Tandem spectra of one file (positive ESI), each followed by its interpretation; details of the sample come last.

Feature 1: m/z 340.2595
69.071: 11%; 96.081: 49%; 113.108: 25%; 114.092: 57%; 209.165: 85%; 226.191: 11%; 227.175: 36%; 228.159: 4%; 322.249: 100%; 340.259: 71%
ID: Ion formula C18H34N3O3+; adduct and structure open. Class: Lactams. (p = 0.99). RT = 3.1 min.
Annotated peaks: 69.071 = C5H9+ | 96.081 = C6H10N+ | 113.108 = C6H13N2+ | 114.092 = C6H12NO+ | 209.165 = C12H21N2O+ | 226.191 = C12H24N3O+ | 227.175 = C12H23N2O2+ | 340.259 = C18H34N3O3+ precursor

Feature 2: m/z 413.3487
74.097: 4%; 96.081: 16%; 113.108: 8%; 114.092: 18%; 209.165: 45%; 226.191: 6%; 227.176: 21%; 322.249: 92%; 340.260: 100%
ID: Candidate ion formulas, none certain: C22H45N4O3+, score 0.63. If right, neutral C22H44N4O3, [M+H]+. Assuming C22H45N4O3+: main product ions: 340.260 C18H34N3O3+, 227.176 C12H23N2O2+, 226.191 C12H24N3O+, 209.165 C12H21N2O+, 114.092 C6H12NO+, 113.108 C6H13N2+, 96.081 C6H10N+. RT = 3.1 min

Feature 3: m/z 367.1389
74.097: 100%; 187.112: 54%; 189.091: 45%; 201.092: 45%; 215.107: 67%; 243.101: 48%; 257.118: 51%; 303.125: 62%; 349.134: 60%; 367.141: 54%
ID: Ion C18H23O8+, likely [M+H]+ of C18H22O8; structure open. (p = 0.94). RT = 3.1 min.
Annotated peaks: 187.112 = C13H15O+ | 201.092 = C13H13O2+ | 215.107 = C14H15O2+ | 257.118 = C16H17O3+ | 367.141 = C18H23O8+ precursor

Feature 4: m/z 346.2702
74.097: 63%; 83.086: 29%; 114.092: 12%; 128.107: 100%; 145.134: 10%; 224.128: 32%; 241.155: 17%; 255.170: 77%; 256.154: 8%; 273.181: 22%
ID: Fragments with one fitting formula: 145.134 C7H17N2O+, 128.107 C7H14NO+, 114.092 C6H12NO+, 83.086 C6H11+, 74.097 C4H12N+. RT = 3.1 min

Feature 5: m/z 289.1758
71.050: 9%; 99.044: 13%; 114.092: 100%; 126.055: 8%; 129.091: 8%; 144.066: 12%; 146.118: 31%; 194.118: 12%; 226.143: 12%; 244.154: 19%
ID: Ion C13H25N2O5+, likely [M+H]+ of C13H24N2O5; structure open. (p = 0.87). RT = 3.1 min.
Annotated peaks: 71.050 = C4H7O+ | 99.044 = C5H7O2+ | 114.092 = C6H12NO+ | 126.055 = C6H8NO2+ | 129.091 = C7H13O2+ | 144.066 = C6H10NO3+ | 146.118 = C7H16NO2+ | 194.118 = C11H16NO2+ (C2H9NO3 lost) | 226.143 = C12H20NO3+ (CH5NO2 lost) | 244.154 = C12H22NO4+ (CH3NO lost)

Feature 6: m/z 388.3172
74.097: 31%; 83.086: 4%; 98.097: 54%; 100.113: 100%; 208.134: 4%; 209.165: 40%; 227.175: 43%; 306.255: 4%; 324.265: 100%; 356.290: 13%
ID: Ion C20H42N3O4+, likely [M+H]+ of C20H41N3O4; structure open. (p = 0.85). RT = 3.1 min.
Annotated peaks: 74.097 = C4H12N+ | 83.086 = C6H11+ | 98.097 = C6H12N+ | 100.113 = C6H14N+ | 208.134 = C12H18NO2+ | 209.165 = C12H21N2O+ | 227.175 = C12H23N2O2+ | 306.255 = C18H32N3O+ (C2H10O3 lost) | 324.265 = C18H34N3O2+ (C2H8O2 lost)

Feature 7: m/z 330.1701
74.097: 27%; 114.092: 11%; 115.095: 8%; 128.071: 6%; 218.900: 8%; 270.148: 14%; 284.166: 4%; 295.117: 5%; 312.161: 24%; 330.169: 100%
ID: Losses from the precursor: H2O to 312.161, CH2O2 to 284.166. Fragments with one fitting formula: 128.071 C6H10NO2+, 114.092 C6H12NO+, 74.097 C4H12N+. RT = 3.1 min

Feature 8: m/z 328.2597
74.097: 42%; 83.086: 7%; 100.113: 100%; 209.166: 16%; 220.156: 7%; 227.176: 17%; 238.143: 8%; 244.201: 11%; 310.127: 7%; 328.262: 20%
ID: Candidate ion formulas, none certain: C17H34N3O3+, score 0.55. If right, neutral C17H33N3O3, [M+H]+. Assuming C17H34N3O3+: peaks explained: 227.176 C12H23N2O2+, 209.166 C12H21N2O+, 100.113 C6H14N+, 83.086 C6H11+, 74.097 C4H12N+. RT = 3.1 min

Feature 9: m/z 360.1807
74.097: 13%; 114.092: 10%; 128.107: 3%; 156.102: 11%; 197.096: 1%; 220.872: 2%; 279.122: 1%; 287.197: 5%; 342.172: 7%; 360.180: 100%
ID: Ion C20H26NO5+, likely [M+H]+ of C20H25NO5; structure open. (p = 0.83). RT = 3.2 min.
Ranked candidates for C20H25NO5 [M+H]+: C=C1CC23CC4(O)C5C6(C)CC(=O)CC57C2C(O)C1C(O)C3(O)C7N4C6 (in silico), p=11% | CC(C)C12OC1C1OC13C1(C)CCC4=C(COC4=O)C1CC1OC13C2N, p=5% | C=C1CC23CC4(O)C5C6(C)CC(=O)CC57C(C2C(O)C1C(O)C37O)N4C6 (in silico), p=5% | other, p=79%
Annotated peaks: 74.097 = C4H12N+ | 114.092 = C6H12NO+ | 128.107 = C7H14NO+ | 156.102 = C8H14NO2+ | 342.172 = C20H24NO4+ (H2O lost) | 360.180 = C20H26NO5+ precursor

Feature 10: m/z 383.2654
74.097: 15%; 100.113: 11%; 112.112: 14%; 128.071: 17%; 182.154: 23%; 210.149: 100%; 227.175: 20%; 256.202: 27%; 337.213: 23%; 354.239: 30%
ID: Ion C19H35N4O4+, likely [M+H]+ of C19H34N4O4; structure open. (p = 0.85). RT = 3.2 min.
Annotated peaks: 74.097 = C4H12N+ | 100.113 = C6H14N+ | 112.112 = C7H14N+ | 128.071 = C6H10NO2+ | 182.154 = C11H20NO+ | 210.149 = C12H20NO2+ | 227.175 = C12H23N2O2+ | 256.202 = C13H26N3O2+ | 337.213 = C18H29N2O4+ (CH6N2 lost) | 354.239 = C18H32N3O4+ (CH3N lost)

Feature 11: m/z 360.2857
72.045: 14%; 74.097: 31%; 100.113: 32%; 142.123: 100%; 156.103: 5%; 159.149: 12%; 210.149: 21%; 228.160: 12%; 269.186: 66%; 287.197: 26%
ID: Ion C18H38N3O4+, likely [M+NH4]+ of C18H34N2O4; structure open. This scan alone may not settle the call. (p = 0.82). RT = 3.2 min.
Annotated peaks: 72.045 = C3H6NO+ | 74.097 = C4H12N+ | 100.113 = C6H14N+ | 142.123 = C8H16NO+ | 156.103 = C8H14NO2+ | 159.149 = C8H19N2O+ | 228.160 = C12H22NO3+ | 287.197 = C14H27N2O4+ (C4H11N lost)

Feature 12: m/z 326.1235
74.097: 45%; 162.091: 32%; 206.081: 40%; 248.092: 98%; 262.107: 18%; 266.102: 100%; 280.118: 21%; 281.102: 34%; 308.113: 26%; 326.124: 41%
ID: Ion C15H20NO7+, likely [M+H]+ of C15H19NO7; structure open. (p = 0.84). RT = 3.2 min.
Annotated peaks: 74.097 = C4H12N+ | 162.091 = C10H12NO+ | 206.081 = C11H12NO3+ | 248.092 = C13H14NO4+ (C2H6O3 lost) | 266.102 = C13H16NO5+ (C2H4O2 lost) | 280.118 = C14H18NO5+ (CH2O2 lost) | 281.102 = C14H17O6+ (CH3NO lost) | 308.113 = C15H18NO6+ (H2O lost) | 326.124 = C15H20NO7+ precursor

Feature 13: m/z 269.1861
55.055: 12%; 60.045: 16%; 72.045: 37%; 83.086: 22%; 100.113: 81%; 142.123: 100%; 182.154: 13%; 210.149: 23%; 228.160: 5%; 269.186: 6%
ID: Ion formula probably C14H25N2O3+. (p = 0.75). RT = 3.2 min.
Annotated peaks: 55.055 = C4H7+ | 60.045 = C2H6NO+ | 72.045 = C3H6NO+ | 83.086 = C6H11+ | 100.113 = C6H14N+ | 142.123 = C8H16NO+ | 182.154 = C11H20NO+ (C3H5NO2 lost) | 210.149 = C12H20NO2+ (C2H5NO lost) | 228.160 = C12H22NO3+ (C2H3N lost) | 269.186 = C14H25N2O3+ precursor

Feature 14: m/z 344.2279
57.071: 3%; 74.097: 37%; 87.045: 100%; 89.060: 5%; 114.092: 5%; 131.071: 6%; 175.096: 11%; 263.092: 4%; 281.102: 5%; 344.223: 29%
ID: Ion formula probably C14H34NO8+. (p = 0.65). RT = 3.2 min.
Annotated peaks: 87.045 = C4H7O2+ | 89.060 = C4H9O2+ | 131.071 = C6H11O3+ | 175.096 = C8H15O4+

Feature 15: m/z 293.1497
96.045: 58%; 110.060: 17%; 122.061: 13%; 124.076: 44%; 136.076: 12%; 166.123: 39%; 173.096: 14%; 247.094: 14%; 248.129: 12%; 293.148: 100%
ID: Candidate ion formulas, none certain: C15H21N2O4+, score 0.91. If right, neutral C15H20N2O4, [M+H]+. Assuming C15H21N2O4+: assigned ions: 248.129 C14H18NO3+, 173.096 C12H13O+, 166.123 C10H16NO+, 136.076 C8H10NO+, 124.076 C7H10NO+, 122.061 C7H8NO+, 110.060 C6H8NO+, 96.045 C5H6NO+. Losses from the precursor: CH3NO to 248.129. RT = 3.2 min

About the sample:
Source given for the study: environmental samples
MS platform: Q Exactive
Preparation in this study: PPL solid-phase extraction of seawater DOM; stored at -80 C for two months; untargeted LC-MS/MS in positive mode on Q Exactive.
Method: LC-MS/MS positive mode, Q Exactive
Material: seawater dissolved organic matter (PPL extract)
Setting: shipboard incubation experiment
Dataset: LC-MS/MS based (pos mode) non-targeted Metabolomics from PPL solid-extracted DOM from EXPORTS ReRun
